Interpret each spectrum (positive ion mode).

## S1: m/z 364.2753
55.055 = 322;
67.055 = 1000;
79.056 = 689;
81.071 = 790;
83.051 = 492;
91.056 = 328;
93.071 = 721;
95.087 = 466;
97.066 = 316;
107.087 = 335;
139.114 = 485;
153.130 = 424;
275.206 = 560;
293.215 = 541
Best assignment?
Small ions: 67.055 C5H7+, 55.055 C4H7+. Observed at 5.1 min.

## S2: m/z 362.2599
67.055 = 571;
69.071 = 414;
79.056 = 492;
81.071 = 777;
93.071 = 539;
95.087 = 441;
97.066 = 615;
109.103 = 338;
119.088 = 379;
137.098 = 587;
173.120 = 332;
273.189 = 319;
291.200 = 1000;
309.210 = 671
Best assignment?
Small ions: 69.071 C5H9+, 67.055 C5H7+. Observed at 4.8 min.

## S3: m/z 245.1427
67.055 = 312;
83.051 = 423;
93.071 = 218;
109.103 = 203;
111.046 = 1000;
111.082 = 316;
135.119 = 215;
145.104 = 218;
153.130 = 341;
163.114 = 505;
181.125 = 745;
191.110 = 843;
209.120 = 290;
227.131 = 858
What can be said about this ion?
Mass differences fit H2O to 227.131, 2 H2O to 209.120, 3 H2O to 191.110, CH2O2 + H2O to 181.125. Small ions: 67.055 C5H7+. Observed at 4.8 min.

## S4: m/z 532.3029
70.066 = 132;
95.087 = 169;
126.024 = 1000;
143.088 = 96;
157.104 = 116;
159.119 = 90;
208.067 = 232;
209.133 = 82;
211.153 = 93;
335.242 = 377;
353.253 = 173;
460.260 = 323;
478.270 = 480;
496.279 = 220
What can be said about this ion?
Mass differences fit 2 H2O to 496.279, 3 H2O to 478.270. Small ions: 70.066 C4H8N+. Observed at 4.7 min.

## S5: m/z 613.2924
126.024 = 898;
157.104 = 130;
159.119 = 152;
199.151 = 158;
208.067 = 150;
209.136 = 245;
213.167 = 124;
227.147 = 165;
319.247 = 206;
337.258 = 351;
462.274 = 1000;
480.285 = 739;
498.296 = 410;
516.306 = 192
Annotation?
No annotation. Observed at 4.9 min.

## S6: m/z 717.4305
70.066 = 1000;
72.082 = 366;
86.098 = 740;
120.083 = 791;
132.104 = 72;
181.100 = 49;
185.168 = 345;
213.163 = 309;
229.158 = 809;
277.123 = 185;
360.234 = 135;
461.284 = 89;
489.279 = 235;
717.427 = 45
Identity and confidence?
Small ions: 72.082 C4H10N+, 70.066 C4H8N+. Commonly read as 70.066 (proline immonium), though other structures fit. Observed at 4.8 min.

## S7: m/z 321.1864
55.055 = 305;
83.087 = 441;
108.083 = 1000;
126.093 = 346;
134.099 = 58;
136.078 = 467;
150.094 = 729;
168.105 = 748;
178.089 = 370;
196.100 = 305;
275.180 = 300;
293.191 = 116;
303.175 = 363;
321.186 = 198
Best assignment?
Mass differences fit H2O to 303.175, CO to 293.191, CH2O2 to 275.180. Small ions: 55.055 C4H7+. Observed at 4.9 min.

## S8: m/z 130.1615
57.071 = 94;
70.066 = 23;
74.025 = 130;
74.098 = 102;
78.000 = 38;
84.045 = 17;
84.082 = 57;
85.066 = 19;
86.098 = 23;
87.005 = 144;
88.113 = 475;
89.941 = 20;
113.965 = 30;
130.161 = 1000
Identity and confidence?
Mass differences fit C3H6 to 88.113, C4H8 to 74.098. Small ions: 74.098 C4H12N+, 57.071 C4H9+. Observed at 4.7 min.

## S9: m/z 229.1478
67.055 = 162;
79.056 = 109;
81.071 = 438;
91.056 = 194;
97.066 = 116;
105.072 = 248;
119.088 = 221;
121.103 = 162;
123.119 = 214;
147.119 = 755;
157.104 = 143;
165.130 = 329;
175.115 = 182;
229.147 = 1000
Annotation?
Mass differences fit 3 H2O to 175.115, CH2O2 + H2O to 165.130. Small ions: 67.055 C5H7+. Observed at 4.7 min.

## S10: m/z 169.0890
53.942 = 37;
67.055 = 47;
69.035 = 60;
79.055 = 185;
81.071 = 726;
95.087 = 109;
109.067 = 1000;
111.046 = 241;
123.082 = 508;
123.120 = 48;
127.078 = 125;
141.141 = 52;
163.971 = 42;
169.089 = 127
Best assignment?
Mass differences fit C2H2O to 127.078, CH2O2 to 123.082, C2H4O2 to 109.067. Small ions: 79.055 C6H7+, 69.035 C4H5O+. Observed at 4.7 min.

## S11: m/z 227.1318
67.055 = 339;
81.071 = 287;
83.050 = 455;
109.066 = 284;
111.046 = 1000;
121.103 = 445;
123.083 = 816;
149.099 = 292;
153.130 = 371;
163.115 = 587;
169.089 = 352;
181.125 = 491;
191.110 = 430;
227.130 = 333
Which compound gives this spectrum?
Mass differences fit 2 H2O to 191.110, CH2O2 to 181.125, CH2O2 + H2O to 163.115. Small ions: 67.055 C5H7+. Observed at 4.8 min.

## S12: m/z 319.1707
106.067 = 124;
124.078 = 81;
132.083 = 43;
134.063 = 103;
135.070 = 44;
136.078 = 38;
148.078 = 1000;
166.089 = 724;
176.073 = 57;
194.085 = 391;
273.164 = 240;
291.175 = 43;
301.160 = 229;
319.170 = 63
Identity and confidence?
Mass differences fit H2O to 301.160, CH2O2 to 273.164. Candidate ion formulas, none certain: C14H27N2O4S+, score 0.13. Observed at 4.9 min.

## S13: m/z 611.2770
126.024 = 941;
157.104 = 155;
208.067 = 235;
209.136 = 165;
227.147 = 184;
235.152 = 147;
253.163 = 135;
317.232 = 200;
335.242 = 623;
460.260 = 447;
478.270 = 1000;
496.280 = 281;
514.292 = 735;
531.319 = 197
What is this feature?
Mass differences fit SO3 to 531.319. Observed at 4.9 min.

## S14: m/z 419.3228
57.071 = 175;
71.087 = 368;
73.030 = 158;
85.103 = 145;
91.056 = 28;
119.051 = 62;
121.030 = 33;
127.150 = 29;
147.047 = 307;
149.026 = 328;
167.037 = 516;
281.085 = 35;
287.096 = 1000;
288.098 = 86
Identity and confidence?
Small ions: 73.030 C3H5O2+, 71.087 C5H11+, 57.071 C4H9+. Observed at 4.8 min.

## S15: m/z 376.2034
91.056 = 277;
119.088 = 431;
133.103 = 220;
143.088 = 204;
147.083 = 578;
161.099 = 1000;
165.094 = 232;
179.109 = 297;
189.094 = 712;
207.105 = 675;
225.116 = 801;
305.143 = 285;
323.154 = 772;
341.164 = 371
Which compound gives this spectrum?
Mass differences fit H2O + NH3 to 341.164. Observed at 4.8 min.

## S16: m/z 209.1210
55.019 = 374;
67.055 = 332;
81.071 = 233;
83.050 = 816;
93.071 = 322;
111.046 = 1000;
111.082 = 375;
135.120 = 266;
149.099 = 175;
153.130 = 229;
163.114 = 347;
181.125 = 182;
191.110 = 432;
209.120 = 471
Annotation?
Mass differences fit H2O to 191.110, CO to 181.125, CH2O2 to 163.114, C2H2O3 to 135.120. Observed at 4.8 min.

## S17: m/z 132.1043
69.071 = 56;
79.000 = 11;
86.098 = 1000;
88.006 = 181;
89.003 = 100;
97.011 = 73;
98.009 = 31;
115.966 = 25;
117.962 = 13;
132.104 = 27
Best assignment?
Mass differences fit CH2O2 to 86.098. Small ions: 69.071 C5H9+. Observed at 5.1 min.

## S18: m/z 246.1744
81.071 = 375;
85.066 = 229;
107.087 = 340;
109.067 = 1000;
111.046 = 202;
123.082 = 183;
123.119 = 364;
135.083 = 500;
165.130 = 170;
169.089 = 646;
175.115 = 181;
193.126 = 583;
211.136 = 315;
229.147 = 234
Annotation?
Mass differences fit NH3 to 229.147, H2O + NH3 to 211.136. Observed at 4.8 min.

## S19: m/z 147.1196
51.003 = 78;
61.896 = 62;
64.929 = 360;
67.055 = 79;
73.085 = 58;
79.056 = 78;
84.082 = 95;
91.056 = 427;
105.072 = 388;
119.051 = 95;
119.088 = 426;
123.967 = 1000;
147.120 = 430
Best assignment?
Mass differences fit C2H4 to 119.088, C3H6 to 105.072, C4H8 to 91.056. Small ions: 67.055 C5H7+. Observed at 4.7 min.

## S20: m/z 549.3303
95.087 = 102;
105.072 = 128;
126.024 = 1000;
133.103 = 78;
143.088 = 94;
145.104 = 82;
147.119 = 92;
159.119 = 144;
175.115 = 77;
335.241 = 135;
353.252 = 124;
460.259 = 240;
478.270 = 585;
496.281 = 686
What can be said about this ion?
No confident match or formula. Observed at 4.8 min.

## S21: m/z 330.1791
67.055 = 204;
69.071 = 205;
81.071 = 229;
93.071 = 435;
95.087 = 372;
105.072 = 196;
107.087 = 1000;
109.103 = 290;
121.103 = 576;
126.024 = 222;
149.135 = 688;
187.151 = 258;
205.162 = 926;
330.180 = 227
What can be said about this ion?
Best ion formula, uncertain: C13H24N5O5+. The call may need more than this one scan. Much of the strong signal is not assigned to this ion. Observed at 5.0 min.

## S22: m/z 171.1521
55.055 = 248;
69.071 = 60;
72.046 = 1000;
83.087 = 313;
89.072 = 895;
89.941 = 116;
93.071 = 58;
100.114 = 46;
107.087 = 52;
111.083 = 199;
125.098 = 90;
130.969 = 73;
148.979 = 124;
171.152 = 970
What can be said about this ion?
Small ions: 83.087 C6H11+, 72.046 C3H6NO+, 55.055 C4H7+. Observed at 5.1 min.

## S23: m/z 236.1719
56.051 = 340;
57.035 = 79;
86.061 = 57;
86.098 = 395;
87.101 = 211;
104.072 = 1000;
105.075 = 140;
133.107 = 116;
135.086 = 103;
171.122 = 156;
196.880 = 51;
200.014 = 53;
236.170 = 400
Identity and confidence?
Not annotated. Observed at 4.8 min.

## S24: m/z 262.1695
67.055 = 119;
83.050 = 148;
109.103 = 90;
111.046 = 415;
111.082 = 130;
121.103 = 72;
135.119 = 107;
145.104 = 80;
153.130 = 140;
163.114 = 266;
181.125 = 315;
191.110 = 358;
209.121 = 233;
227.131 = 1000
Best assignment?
Mass differences fit H2O + NH3 to 227.131. Small ions: 67.055 C5H7+. Observed at 4.8 min.

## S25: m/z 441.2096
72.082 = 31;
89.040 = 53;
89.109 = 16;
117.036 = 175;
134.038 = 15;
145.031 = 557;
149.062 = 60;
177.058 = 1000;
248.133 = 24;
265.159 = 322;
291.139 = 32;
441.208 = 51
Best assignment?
Best ion formula, uncertain: C20H34NaO9+. The call may need more than this one scan. Much of the strong signal is not assigned to this ion. Observed at 4.9 min.

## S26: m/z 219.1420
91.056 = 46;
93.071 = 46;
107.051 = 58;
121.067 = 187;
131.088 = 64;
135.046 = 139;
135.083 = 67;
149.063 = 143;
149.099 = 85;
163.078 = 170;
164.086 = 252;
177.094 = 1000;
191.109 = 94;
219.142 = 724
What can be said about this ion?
Mass differences fit C3H6 to 177.094, C4H8 to 163.078. Candidate ion formulas, none certain: C11H23O2S+, score 0.75. The first would be C11H22O2S as [M+H]+. If C11H23O2S+: assigned ions: 191.109 C9H19O2S+, 177.094 C8H17O2S+, 163.078 C7H15O2S+, 149.099 C7H17OS+, 149.063 C6H13O2S+, 135.083 C6H15OS+, 135.046 C5H11O2S+. Observed at 4.7 min.

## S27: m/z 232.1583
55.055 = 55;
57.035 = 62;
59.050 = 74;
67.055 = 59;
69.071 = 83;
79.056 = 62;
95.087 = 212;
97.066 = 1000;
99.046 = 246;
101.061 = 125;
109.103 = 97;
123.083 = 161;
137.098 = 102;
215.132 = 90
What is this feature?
Small ions: 69.071 C5H9+, 67.055 C5H7+, 55.055 C4H7+. Observed at 5.1 min.

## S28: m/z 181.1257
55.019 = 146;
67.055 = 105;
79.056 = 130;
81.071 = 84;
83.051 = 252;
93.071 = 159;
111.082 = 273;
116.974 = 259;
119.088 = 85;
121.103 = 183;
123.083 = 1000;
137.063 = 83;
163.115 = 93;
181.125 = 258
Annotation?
Mass differences fit C2H4O2 to 121.103. Observed at 4.8 min.

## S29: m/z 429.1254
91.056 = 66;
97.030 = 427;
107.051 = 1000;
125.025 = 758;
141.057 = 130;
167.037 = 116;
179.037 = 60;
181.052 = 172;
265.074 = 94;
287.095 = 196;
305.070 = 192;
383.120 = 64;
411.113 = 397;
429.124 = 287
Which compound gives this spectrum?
Mass differences fit H2O to 411.113. Observed at 5.0 min.

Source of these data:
Species: Mus musculus
Acquired on: Q Exactive
Dataset: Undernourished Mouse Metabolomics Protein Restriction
